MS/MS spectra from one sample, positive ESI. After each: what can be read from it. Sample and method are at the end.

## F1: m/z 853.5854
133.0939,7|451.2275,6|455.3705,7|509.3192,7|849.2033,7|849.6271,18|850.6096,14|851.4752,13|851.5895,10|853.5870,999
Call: Ion formula C42H86NaO15+; adduct and structure open. Another ion of the same compound would help confirm this. It comes off at 5.9 min.

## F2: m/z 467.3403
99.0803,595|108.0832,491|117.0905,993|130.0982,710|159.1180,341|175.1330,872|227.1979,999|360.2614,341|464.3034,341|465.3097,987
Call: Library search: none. No confident formula. Fragments with one fitting formula: 99.0803 C6H11O+. It comes off at 6.1 min.

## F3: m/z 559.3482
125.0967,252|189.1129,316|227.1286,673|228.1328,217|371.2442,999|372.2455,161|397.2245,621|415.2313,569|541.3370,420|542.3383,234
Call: Best ion formula, uncertain: C29H51O10+. This scan alone may not settle the call. It comes off at 6.1 min.

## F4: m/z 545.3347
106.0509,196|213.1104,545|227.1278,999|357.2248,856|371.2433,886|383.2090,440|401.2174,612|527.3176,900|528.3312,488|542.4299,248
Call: Best ion formula, uncertain: C28H49O10+. This scan alone may not settle the call. It comes off at 6.0 min.

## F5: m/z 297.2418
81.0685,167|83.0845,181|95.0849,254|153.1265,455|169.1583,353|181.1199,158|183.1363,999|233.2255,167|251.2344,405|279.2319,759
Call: Likely formula C18H32O3 ([M+H]+, ion C18H33O3+). It comes off at 6.2 min.
Fragment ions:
- 279.2319 C18H31O2+
- 233.2255 C17H29+
- 169.1583 C11H21O+
- 153.1265 C10H17O+
- 95.0849 C7H11+
- 83.0845 C6H11+

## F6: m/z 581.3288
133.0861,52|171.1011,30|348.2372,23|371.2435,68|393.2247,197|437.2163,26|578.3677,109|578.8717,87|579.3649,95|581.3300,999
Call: Ion formula C29H50NaO10+; adduct and structure open. This scan alone may not settle the call. It comes off at 6.2 min.

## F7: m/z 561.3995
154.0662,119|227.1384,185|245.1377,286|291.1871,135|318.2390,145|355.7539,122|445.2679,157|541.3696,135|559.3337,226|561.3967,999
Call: Best ion formula, uncertain: C28H58NaO9+. This scan alone may not settle the call. It comes off at 5.8 min.

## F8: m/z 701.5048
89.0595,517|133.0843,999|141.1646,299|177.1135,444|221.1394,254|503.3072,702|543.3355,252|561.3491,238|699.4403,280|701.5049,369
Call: Ion formula C35H73O13+; adduct and structure open. This scan alone may not settle the call. It comes off at 6.0 min.

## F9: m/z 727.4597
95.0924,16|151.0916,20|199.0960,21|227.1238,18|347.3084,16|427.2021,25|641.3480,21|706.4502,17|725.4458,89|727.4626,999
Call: Best ion formula, uncertain: C39H67O12+. This scan alone may not settle the call. It comes off at 6.2 min.

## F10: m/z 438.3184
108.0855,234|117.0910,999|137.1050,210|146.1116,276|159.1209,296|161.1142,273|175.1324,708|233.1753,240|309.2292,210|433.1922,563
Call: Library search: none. No confident formula. Fragments with one fitting formula: 117.0910 C6H13O2+. It comes off at 5.9 min.

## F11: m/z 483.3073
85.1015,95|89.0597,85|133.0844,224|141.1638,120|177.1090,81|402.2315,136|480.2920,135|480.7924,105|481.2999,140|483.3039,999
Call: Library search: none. No confident formula. Fragments with one fitting formula: 141.1638 C10H21+, 89.0597 C4H9O2+, 85.1015 C6H13+. It comes off at 6.0 min.

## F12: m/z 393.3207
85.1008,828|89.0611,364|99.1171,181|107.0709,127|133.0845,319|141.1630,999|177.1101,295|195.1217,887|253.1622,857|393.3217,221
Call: Best ion formula, uncertain: C21H45O6+. Another ion of the same compound would help confirm this. It comes off at 6.1 min.
Fragment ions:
- 393.3217 C21H45O6+ (precursor)
- 195.1217 C8H19O5+
- 141.1630 C10H21+
- 107.0709 C4H11O3+
- 99.1171 C7H15+
- 85.1008 C6H13+

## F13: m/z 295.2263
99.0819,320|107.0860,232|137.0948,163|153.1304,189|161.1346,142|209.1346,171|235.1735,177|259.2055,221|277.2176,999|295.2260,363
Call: Ion formula C18H31O3+; adduct and structure open. It comes off at 5.9 min.

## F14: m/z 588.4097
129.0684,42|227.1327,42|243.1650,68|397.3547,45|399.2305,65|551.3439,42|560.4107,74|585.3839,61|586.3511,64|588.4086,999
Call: Best ion formula, uncertain: C30H55N5NaO5+. Another ion of the same compound would help confirm this. It comes off at 5.8 min.

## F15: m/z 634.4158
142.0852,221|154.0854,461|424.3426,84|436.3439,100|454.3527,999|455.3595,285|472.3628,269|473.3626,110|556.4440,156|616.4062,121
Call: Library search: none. No confident formula. Precursor loses H2O to 616.4062, C6H10O5 to 472.3628, C6H12O6 to 454.3527. It comes off at 5.8 min.

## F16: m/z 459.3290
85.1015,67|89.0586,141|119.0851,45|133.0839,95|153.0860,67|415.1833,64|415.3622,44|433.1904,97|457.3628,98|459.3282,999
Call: Best ion formula, uncertain: C23H48NaO7+. Another ion of the same compound would help confirm this. It comes off at 6.0 min.

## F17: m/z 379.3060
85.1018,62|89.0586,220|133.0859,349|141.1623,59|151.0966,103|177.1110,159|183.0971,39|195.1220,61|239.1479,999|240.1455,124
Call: Likely formula C20H42O6 ([M+H]+, ion C20H43O6+). Class: Organooxygen compounds. It comes off at 5.7 min.
Fragment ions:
- 239.1479 C10H23O6+
- 195.1220 C8H19O5+
- 177.1110 C8H17O4+
- 151.0966 C6H15O4+
- 133.0859 C6H13O3+
- 89.0586 C4H9O2+
- 85.1018 C6H13+
Possible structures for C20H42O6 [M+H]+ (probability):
- 2-[2-[2-[2-(2-decoxyethoxy)ethoxy]ethoxy]ethoxy]ethanol, CCCCCCCCCCOCCOCCOCCOCCOCCO, p=0.30
- CCCCCCCCC(C)OCCOCCOCCOCCOCCO, p=0.17
- CCCCCCC(C)CCOCCOCCOCCOCCOCCO, p=0.04
- something else, p=0.49

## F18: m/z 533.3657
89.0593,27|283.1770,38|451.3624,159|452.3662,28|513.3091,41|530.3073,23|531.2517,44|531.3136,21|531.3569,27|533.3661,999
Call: Best ion formula, uncertain: C26H54NaO9+. Another ion of the same compound would help confirm this. It comes off at 5.7 min.

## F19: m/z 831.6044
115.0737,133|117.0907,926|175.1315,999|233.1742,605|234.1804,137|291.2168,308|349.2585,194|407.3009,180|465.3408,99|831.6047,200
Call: Ion formula C42H87O15+; adduct and structure open. Class: Organooxygen compounds. It comes off at 5.9 min.
Fragment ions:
- 831.6047 C42H87O15+ (precursor)
- 465.3408 C24H49O8+
- 407.3009 C21H43O7+
- 349.2585 C18H37O6+
- 291.2168 C15H31O5+
- 233.1742 C12H25O4+
- 117.0907 C6H13O2+

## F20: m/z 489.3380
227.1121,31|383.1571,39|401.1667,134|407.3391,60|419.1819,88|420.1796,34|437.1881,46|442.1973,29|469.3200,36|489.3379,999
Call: Best ion formula, uncertain: C24H50NaO8+. Another ion of the same compound would help confirm this. It comes off at 5.7 min.

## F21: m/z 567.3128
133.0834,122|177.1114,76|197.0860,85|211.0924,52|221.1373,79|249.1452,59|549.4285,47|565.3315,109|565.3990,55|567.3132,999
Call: Ion formula C28H48NaO10+; adduct and structure open. Another ion of the same compound would help confirm this. It comes off at 6.0 min.

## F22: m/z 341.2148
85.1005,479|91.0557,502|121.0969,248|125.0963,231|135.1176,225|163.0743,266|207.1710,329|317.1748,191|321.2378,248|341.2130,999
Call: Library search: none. No confident formula. Fragments with one fitting formula: 125.0963 C8H13O+, 121.0969 C4H13N2O2+, 85.1005 C6H13+. It comes off at 5.8 min.

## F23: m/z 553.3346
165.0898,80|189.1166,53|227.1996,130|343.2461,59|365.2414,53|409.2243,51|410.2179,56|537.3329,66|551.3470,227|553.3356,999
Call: Best ion formula, uncertain: C30H49O9+. This scan alone may not settle the call. It comes off at 6.1 min.

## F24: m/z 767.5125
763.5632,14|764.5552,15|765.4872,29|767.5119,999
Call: Best ion formula, uncertain: C37H76NaO14+. Another ion of the same compound would help confirm this. It comes off at 6.0 min.

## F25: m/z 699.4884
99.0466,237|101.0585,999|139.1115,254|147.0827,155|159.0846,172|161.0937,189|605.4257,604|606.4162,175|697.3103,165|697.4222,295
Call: Best ion formula, uncertain: C35H71O13+. This scan alone may not settle the call. Much of the strong signal is not assigned to this ion. It comes off at 5.8 min.

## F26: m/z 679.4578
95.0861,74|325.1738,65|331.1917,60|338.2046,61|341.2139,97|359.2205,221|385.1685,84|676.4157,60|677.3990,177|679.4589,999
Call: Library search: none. No confident formula. Fragments with one fitting formula: 95.0861 C7H11+. It comes off at 5.9 min.

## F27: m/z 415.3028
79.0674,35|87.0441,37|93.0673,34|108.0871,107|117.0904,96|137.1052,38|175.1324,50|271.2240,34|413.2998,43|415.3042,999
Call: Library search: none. No confident formula. Fragments with one fitting formula: 87.0441 C4H7O2+. It comes off at 6.0 min.

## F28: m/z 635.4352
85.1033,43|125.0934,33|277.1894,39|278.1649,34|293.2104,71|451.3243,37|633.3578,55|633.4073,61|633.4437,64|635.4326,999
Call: Best ion formula, uncertain: C31H64NaO11+. Another ion of the same compound would help confirm this. It comes off at 6.0 min.

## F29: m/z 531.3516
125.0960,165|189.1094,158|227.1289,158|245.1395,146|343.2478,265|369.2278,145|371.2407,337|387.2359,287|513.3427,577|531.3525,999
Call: Best ion formula, uncertain: C28H51O9+. It comes off at 6.1 min.
Fragment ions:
- 531.3525 C28H51O9+ (precursor)
- 513.3427 C28H49O8+
- 387.2359 C20H35O7+
- 371.2407 C20H35O6+
- 369.2278 C20H33O6+
- 343.2478 C19H35O5+
- 125.0960 C8H13O+

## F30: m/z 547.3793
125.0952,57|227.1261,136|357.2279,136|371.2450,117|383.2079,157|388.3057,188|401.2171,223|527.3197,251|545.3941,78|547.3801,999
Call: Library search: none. No confident formula. It comes off at 6.0 min.

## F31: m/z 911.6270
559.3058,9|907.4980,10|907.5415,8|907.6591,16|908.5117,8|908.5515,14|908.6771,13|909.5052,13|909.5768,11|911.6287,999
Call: Ion formula C45H92NaO16+; adduct and structure open. Another ion of the same compound would help confirm this. It comes off at 6.2 min.

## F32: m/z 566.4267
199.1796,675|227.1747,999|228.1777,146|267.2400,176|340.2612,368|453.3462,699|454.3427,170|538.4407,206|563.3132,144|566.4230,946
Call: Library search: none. No confident formula. It comes off at 5.8 min.

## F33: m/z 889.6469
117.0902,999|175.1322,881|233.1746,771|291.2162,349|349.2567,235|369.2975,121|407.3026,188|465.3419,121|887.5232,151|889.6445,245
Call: [M+H]+ of C45H92O16; best candidate, uncertain: CC(O)COC(C)COC(C)COC(C)COC(C)COC(C)COC(C)COC(C)COC(C)COC(C)COC(C)COC(C)COC(C)COC(C)COC(C)CO. Class: Organooxygen compounds. It comes off at 6.2 min.
Fragment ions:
- 889.6445 C45H93O16+ (precursor)
- 465.3419 C24H49O8+
- 349.2567 C18H37O6+
- 291.2162 C15H31O5+
- 233.1746 C12H25O4+
- 175.1322 C9H19O3+
- 117.0902 C6H13O2+
Possible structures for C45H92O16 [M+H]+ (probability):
- CC(O)COC(C)COC(C)COC(C)COC(C)COC(C)COC(C)COC(C)COC(C)COC(C)COC(C)COC(C)COC(C)COC(C)COC(C)CO, p=0.66
- something else, p=0.34

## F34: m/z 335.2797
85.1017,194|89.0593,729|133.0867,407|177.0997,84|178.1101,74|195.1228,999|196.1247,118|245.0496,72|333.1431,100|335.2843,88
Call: Likely formula C18H38O5 ([M+H]+, ion C18H39O5+). This scan alone may not settle the call. It comes off at 5.7 min.
Fragment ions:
- 195.1228 C8H19O5+
- 85.1017 C6H13+
Possible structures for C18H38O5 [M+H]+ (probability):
- 2-[2-[2-(2-decoxyethoxy)ethoxy]ethoxy]ethanol, CCCCCCCCCCOCCOCCOCCOCCO, p=0.28
- something else, p=0.72
